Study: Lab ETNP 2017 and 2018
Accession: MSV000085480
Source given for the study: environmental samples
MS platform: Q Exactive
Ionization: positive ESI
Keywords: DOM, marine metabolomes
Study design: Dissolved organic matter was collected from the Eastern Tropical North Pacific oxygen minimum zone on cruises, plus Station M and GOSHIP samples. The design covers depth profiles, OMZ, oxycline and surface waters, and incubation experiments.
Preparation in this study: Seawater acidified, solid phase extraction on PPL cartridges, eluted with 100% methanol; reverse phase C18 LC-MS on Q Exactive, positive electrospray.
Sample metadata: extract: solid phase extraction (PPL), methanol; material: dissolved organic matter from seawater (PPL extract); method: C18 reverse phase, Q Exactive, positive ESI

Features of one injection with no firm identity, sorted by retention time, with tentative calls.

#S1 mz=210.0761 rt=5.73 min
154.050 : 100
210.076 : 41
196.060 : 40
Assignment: Ion C10H12NO4+, likely [M+H]+ of C10H11NO4; structure open. Confidence 0.78.
Peaks:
154.050 C7H8NO3+ (loss of C3H4O)
196.060 C9H10NO4+ (loss of CH2)
210.076 C10H12NO4+ precursor

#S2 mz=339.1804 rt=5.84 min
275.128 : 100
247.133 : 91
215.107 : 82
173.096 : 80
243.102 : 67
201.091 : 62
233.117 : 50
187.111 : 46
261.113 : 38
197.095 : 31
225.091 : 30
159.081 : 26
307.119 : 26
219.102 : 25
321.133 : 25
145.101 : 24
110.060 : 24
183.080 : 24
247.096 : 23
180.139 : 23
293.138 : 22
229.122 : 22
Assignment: Ion C18H27O6+, likely [M+H]+ of C18H26O6; structure open. Confidence 0.88.
Peaks:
145.101 C11H13+
159.081 C11H11O+
173.096 C12H13O+
183.080 C13H11O+
187.111 C13H15O+
219.102 C13H15O3+
225.091 C15H13O2+
229.122 C15H17O2+
233.117 C14H17O3+
243.102 C15H15O3+ (loss of C3H12O3)
247.133 C15H19O3+ (loss of C3H8O3)
261.113 C15H17O4+ (loss of C3H10O2)
275.128 C16H19O4+ (loss of C2H8O2)
293.138 C16H21O5+ (loss of C2H6O)

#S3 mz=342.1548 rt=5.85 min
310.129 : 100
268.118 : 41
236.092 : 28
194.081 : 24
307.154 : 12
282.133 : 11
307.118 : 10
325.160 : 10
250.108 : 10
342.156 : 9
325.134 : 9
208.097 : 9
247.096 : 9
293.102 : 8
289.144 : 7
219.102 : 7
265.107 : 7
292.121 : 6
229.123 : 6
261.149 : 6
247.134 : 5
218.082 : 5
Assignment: Ion C16H24NO7+, likely [M+H]+ of C16H23NO7; structure open. Confidence 0.86.
Peaks:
194.081 C10H12NO3+
208.097 C11H14NO3+
219.102 C13H15O3+
229.123 C15H17O2+
236.092 C12H14NO4+
247.096 C14H15O4+ (loss of C2H9NO3)
247.134 C15H19O3+ (loss of CH5NO4)
250.108 C13H16NO4+ (loss of C3H8O3)
265.107 C14H17O5+ (loss of C2H7NO2)
268.118 C13H18NO5+ (loss of C3H6O2)
282.133 C14H20NO5+ (loss of C2H4O2)
293.102 C15H17O6+ (loss of CH7NO)
307.118 C16H19O6+ (loss of H2O + NH3)
310.129 C15H20NO6+ (loss of CH4O)
342.156 C16H24NO7+ precursor

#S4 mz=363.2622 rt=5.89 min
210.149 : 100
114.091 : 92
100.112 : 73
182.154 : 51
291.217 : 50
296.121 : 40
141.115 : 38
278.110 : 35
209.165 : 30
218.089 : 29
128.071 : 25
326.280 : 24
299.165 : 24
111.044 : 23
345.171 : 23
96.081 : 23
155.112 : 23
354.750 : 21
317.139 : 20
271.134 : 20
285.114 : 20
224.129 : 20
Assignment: Low-mass fragments fit 128.071 C6H10NO2+, 114.091 C6H12NO+, 111.044 C6H7O2+, 100.112 C6H14N+, 96.081 C6H10N+.

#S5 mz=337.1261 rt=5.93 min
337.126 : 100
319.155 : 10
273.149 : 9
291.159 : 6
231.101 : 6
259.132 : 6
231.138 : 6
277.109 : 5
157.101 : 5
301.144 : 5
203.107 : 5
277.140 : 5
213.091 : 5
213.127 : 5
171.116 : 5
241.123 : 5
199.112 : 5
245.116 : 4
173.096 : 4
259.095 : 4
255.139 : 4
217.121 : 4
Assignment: Composition C15H22NaO7+; not identified further. Another ion of the same compound would help confirm this.

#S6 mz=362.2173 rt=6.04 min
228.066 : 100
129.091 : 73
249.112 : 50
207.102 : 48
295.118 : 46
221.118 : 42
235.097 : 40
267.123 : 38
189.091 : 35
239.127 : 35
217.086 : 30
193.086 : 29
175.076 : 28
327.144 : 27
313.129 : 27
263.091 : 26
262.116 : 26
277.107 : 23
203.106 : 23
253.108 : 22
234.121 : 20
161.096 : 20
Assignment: Tentative composition C17H32NO7+. The call may need more than this one scan.

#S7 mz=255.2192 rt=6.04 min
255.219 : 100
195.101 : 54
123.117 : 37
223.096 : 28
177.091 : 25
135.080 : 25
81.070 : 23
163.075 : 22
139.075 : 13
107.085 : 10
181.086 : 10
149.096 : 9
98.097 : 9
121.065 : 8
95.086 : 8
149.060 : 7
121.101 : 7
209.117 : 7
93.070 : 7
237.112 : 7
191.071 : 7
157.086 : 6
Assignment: Low-mass fragments fit 98.097 C6H12N+.

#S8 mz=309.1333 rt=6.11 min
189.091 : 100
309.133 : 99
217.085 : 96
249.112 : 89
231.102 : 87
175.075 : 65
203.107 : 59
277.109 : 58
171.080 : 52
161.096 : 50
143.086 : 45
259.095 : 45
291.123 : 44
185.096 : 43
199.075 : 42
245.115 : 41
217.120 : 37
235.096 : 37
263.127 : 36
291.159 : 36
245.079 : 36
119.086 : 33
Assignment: Ion C16H21O6+, likely [M+H]+ of C16H20O6; structure open. Confidence 0.81.
Peaks:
119.086 C9H11+
143.086 C11H11+
161.096 C11H13O+
171.080 C12H11O+
175.075 C11H11O2+
185.096 C13H13O+
189.091 C12H13O2+
199.075 C13H11O2+
203.107 C13H15O2+
217.085 C13H13O3+ (loss of C3H8O3)
231.102 C14H15O3+ (loss of C2H6O3)
235.096 C13H15O4+ (loss of C3H6O2)
249.112 C14H17O4+ (loss of C2H4O2)
291.123 C16H19O5+ (loss of H2O)
309.133 C16H21O6+ precursor

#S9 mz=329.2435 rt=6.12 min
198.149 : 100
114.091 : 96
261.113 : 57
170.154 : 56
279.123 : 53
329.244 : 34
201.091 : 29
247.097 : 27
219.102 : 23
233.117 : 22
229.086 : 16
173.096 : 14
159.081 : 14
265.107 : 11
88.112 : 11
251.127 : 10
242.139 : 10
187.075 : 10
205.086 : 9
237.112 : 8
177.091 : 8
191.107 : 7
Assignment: Ion C17H33N2O4+, likely [M+H]+ of C17H32N2O4; structure open. A better scan would help confirm this. Confidence 0.93.
Peaks:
88.112 C5H14N+
114.091 C6H12NO+
159.081 C11H11O+
170.154 C10H20NO+
173.096 C12H13O+
177.091 C11H13O2+
198.149 C11H20NO2+
242.139 C12H20NO4+ (loss of C5H13N)
329.244 C17H33N2O4+ precursor
Chance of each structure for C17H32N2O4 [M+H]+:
CCCCCNC(=O)CCCCC(=O)NCCCCCC(=O)O (in silico) 19%
none of these 81%

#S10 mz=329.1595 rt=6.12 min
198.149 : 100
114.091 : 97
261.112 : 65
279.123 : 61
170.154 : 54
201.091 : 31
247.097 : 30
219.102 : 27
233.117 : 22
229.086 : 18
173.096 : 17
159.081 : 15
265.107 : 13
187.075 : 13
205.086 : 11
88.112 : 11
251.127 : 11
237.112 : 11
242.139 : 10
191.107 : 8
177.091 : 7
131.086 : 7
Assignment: Ion C16H25O7+, likely [M+H]+ of C16H24O7; structure open. Confidence 0.93.
Peaks:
131.086 C10H11+
159.081 C11H11O+
173.096 C12H13O+
177.091 C11H13O2+
191.107 C12H15O2+
201.091 C13H13O2+
219.102 C13H15O3+
229.086 C14H13O3+
233.117 C14H17O3+ (loss of C2H8O4)
237.112 C13H17O4+ (loss of C3H8O3)
247.097 C14H15O4+ (loss of C2H10O3)
251.127 C14H19O4+ (loss of C2H6O3)
261.112 C15H17O4+ (loss of CH8O3)
265.107 C14H17O5+ (loss of C2H8O2)
279.123 C15H19O5+ (loss of CH6O2)

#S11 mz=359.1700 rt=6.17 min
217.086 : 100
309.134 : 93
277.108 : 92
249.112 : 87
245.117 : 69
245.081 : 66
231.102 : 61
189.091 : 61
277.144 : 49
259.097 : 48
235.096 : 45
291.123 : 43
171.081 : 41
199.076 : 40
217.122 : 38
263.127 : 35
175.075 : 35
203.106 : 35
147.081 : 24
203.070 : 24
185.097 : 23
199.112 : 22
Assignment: Ion C17H27O8+, likely [M+H]+ of C17H26O8; structure open. Confidence 0.88.
Peaks:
147.081 C10H11O+
171.081 C12H11O+
175.075 C11H11O2+
185.097 C13H13O+
189.091 C12H13O2+
199.112 C14H15O+
217.122 C14H17O2+
231.102 C14H15O3+
245.081 C14H13O4+
245.117 C15H17O3+
249.112 C14H17O4+
259.097 C15H15O4+
263.127 C15H19O4+ (loss of C2H8O4)
277.108 C15H17O5+ (loss of C2H10O3)
277.144 C16H21O4+ (loss of CH6O4)
291.123 C16H19O5+ (loss of CH8O3)
309.134 C16H21O6+ (loss of CH6O2)

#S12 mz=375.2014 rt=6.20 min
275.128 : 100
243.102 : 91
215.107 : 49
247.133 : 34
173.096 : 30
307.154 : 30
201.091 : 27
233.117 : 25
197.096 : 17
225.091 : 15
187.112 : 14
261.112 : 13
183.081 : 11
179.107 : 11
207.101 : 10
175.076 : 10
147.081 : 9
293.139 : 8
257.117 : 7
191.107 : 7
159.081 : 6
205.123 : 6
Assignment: Ion C18H31O8+, likely [M+H]+ of C18H30O8; structure open. Confidence 0.88.
Peaks:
147.081 C10H11O+
159.081 C11H11O+
173.096 C12H13O+
175.076 C11H11O2+
179.107 C11H15O2+
183.081 C13H11O+
187.112 C13H15O+
191.107 C12H15O2+
197.096 C14H13O+
201.091 C13H13O2+
205.123 C13H17O2+
243.102 C15H15O3+
247.133 C15H19O3+
257.117 C16H17O3+
261.112 C15H17O4+
275.128 C16H19O4+
293.139 C16H21O5+ (loss of C2H10O3)
307.154 C17H23O5+ (loss of CH8O3)

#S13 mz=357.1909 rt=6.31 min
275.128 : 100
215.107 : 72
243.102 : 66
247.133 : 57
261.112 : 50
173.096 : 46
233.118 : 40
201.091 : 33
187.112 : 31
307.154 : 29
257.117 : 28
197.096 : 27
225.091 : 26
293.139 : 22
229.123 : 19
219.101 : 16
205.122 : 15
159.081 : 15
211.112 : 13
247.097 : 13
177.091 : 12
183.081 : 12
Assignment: Ion C18H29O7+, likely [M+H]+ of C18H28O7; structure open. Confidence 0.86.
Peaks:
159.081 C11H11O+
173.096 C12H13O+
177.091 C11H13O2+
183.081 C13H11O+
187.112 C13H15O+
205.122 C13H17O2+
211.112 C15H15O+
225.091 C15H13O2+
229.123 C15H17O2+
243.102 C15H15O3+
247.133 C15H19O3+
257.117 C16H17O3+
261.112 C15H17O4+ (loss of C3H12O3)
275.128 C16H19O4+ (loss of C2H10O3)
293.139 C16H21O5+ (loss of C2H8O2)
307.154 C17H23O5+ (loss of CH6O2)

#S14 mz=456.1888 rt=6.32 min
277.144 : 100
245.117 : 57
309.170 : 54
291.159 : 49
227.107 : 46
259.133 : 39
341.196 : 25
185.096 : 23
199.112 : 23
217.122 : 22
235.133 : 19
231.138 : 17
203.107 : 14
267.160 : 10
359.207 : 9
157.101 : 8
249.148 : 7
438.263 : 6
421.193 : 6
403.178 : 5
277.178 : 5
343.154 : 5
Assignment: Ranked ion formulas (unconfirmed): C20H31N3O7P+ (score 0.15, explains 92%). Low-mass fragments fit 157.101 C12H13+.

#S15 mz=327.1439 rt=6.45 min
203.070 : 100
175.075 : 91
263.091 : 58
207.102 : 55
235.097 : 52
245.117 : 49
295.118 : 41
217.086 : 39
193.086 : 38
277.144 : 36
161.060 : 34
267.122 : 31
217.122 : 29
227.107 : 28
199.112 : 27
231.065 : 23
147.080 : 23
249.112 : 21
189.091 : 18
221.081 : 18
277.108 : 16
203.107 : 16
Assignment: Ion C16H23O7+, likely [M+H]+ of C16H22O7; structure open. Confidence 0.94.
Peaks:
147.080 C10H11O+
161.060 C10H9O2+
175.075 C11H11O2+
189.091 C12H13O2+
193.086 C11H13O3+
199.112 C14H15O+
203.107 C13H15O2+
207.102 C12H15O3+
217.086 C13H13O3+
217.122 C14H17O2+
221.081 C12H13O4+
227.107 C15H15O2+
231.065 C13H11O4+ (loss of C3H12O3)
235.097 C13H15O4+ (loss of C3H8O3)
245.117 C15H17O3+ (loss of CH6O4)
249.112 C14H17O4+ (loss of C2H6O3)
263.091 C14H15O5+ (loss of C2H8O2)
267.122 C14H19O5+ (loss of C2H4O2)
277.108 C15H17O5+ (loss of CH6O2)
295.118 C15H19O6+ (loss of CH4O)

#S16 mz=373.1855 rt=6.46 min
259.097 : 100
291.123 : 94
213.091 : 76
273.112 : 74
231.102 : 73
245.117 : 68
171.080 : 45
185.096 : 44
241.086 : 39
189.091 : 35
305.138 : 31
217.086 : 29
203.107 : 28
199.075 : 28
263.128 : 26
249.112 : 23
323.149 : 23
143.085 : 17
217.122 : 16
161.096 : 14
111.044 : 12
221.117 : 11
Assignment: Ion C18H29O8+, likely [M+H]+ of C18H28O8; structure open. Confidence 0.75.
Peaks:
111.044 C6H7O2+
143.085 C11H11+
161.096 C11H13O+
171.080 C12H11O+
185.096 C13H13O+
189.091 C12H13O2+
199.075 C13H11O2+
203.107 C13H15O2+
221.117 C13H17O3+
241.086 C15H13O3+
245.117 C15H17O3+
259.097 C15H15O4+
263.128 C15H19O4+
273.112 C16H17O4+
291.123 C16H19O5+ (loss of C2H10O3)
305.138 C17H21O5+ (loss of CH8O3)
323.149 C17H23O6+ (loss of CH6O2)

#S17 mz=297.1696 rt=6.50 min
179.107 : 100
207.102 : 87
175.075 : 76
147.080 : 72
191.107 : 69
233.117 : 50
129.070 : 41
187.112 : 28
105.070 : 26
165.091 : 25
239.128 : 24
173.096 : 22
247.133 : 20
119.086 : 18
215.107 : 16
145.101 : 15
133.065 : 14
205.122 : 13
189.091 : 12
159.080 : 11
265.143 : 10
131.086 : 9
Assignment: Tentative composition C16H25O5+. Confidence 0.72.
Peaks:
105.070 C8H9+
119.086 C9H11+
129.070 C10H9+
131.086 C10H11+
133.065 C9H9O+
145.101 C11H13+
147.080 C10H11O+
159.080 C11H11O+
165.091 C10H13O2+
179.107 C11H15O2+
187.112 C13H15O+
191.107 C12H15O2+
205.122 C13H17O2+ (loss of C3H8O3)
207.102 C12H15O3+ (loss of C4H10O2)
215.107 C14H15O2+ (loss of C2H10O3)
233.117 C14H17O3+ (loss of C2H8O2)
239.128 C13H19O4+ (loss of C3H6O)
247.133 C15H19O3+ (loss of CH6O2)
265.143 C15H21O4+ (loss of CH4O)

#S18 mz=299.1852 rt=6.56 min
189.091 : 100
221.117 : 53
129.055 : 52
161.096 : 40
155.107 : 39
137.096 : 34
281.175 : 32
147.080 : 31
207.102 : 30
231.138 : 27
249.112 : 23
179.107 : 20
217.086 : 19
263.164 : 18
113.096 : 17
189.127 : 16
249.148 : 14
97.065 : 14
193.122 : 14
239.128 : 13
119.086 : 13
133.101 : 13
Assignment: Tentative composition C16H27O5+. Confidence 0.72.
Peaks:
97.065 C6H9O+
113.096 C7H13O+
119.086 C9H11+
129.055 C6H9O3+
133.101 C10H13+
137.096 C9H13O+
147.080 C10H11O+
155.107 C9H15O2+
161.096 C11H13O+
179.107 C11H15O2+
189.127 C13H17O+
193.122 C12H17O2+
221.117 C13H17O3+ (loss of C3H10O2)
231.138 C15H19O2+ (loss of CH8O3)
239.128 C13H19O4+ (loss of C3H8O)
249.148 C15H21O3+ (loss of CH6O2)
263.164 C16H23O3+ (loss of 2 H2O)
281.175 C16H25O4+ (loss of H2O)

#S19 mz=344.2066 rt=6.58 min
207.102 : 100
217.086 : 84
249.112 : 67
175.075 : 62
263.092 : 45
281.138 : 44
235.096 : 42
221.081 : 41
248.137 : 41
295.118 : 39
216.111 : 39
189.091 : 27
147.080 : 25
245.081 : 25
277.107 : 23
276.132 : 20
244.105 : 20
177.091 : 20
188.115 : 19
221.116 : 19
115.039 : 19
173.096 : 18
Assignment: Tentative composition C17H30NO6+. Another ion of the same compound would help confirm this. Some main peaks are unassigned, so the spectrum may be mixed.

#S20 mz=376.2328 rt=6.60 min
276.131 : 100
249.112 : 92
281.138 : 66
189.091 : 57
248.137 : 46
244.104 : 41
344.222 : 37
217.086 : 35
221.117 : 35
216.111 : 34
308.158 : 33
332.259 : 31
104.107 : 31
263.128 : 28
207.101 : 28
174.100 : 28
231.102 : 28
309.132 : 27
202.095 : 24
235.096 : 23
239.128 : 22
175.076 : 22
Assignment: Composition C18H34NO7+; not identified further. A better scan would help confirm this.

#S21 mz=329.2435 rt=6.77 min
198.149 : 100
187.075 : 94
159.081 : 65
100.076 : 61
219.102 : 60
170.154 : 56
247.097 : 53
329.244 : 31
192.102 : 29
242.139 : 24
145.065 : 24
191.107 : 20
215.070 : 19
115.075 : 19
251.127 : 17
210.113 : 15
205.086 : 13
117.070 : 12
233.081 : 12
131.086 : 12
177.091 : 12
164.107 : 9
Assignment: Ion C17H33N2O4+, likely [M+H]+ of C17H32N2O4; structure open. A better scan would help confirm this. Confidence 0.91.
Peaks:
100.076 C5H10NO+
115.075 C6H11O2+
117.070 C9H9+
131.086 C10H11+
145.065 C10H9O+
159.081 C11H11O+
164.107 C10H14NO+
170.154 C10H20NO+
177.091 C11H13O2+
198.149 C11H20NO2+
242.139 C12H20NO4+ (loss of C5H13N)
329.244 C17H33N2O4+ precursor

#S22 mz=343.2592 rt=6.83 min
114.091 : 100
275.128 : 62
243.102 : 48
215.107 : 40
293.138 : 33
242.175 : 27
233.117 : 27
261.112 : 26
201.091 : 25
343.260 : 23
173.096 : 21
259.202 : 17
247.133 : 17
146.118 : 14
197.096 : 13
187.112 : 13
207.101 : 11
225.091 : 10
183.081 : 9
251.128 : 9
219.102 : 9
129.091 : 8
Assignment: Tentative composition C18H35N2O4+. Some main peaks are unassigned, so the spectrum may be mixed.
